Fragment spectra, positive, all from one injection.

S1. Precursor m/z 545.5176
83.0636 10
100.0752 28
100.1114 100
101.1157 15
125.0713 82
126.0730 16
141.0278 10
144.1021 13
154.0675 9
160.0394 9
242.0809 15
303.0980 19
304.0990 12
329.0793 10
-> By mass alone: 144.1021 C7H14NO2+, 125.0713 C6H9N2O+, 100.1114 C6H14N+. No confident formula. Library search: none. Eluted at 99 s.

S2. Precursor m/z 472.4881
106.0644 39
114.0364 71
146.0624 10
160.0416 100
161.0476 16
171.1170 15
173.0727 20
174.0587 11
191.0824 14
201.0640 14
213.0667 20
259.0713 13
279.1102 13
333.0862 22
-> By mass alone: 171.1170 C13H15+, 106.0644 C7H8N+. No confident formula. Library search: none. Eluted at 142 s.

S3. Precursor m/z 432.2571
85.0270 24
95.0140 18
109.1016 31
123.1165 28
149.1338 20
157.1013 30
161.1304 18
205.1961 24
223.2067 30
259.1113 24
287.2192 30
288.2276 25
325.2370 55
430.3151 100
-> Ion formula probably C21H38NO8+. A better scan would help confirm this. Eluted at 158 s.

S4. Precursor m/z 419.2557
83.0522 12
83.0794 12
95.0898 12
98.9838 33 "H4O4P+"
109.1019 31 "C8H13+"
121.0999 19
135.1177 17
149.1316 15 "C11H17+"
155.0105 100 "C3H8O5P+"
156.0190 17
163.0182 11
265.2489 12
339.2190 17
357.2440 14
-> Ion formula probably C21H40O6P+. Estimated probability 0.61. Eluted at 265 s.
Ranked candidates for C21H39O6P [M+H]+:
23% CPA(18:1(9Z)/0:0), CCCCCCCCC=CCCCCCCCC(=O)OCC1COP(=O)(O)O1
8% CPA(18:1(11Z)/0:0), CCCCCCC=CCCCCCCCCCC(=O)OCC1COP(=O)(O)O1
69% not listed

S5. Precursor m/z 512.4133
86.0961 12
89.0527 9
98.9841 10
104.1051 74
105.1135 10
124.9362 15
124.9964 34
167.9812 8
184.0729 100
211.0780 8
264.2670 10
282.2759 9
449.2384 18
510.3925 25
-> By mass alone: 105.1135 C3H13N4+, 86.0961 C5H12N+. No confident formula. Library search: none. Eluted at 270 s.

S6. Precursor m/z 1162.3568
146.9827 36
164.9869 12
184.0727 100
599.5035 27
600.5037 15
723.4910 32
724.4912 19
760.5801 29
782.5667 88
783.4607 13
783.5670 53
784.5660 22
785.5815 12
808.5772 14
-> No confident formula. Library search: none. Eluted at 353 s.

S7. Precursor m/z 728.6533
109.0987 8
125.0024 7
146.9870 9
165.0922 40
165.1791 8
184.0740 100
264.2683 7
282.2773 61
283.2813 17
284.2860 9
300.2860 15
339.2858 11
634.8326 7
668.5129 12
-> No confident formula. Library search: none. Eluted at 468 s.

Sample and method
Source: Mus musculus
Mass spectrometer: impact
Genotype: ApoE knockout
Material: feces
Title: ApoE-Knockout Mice Hypoxia Antibiotics
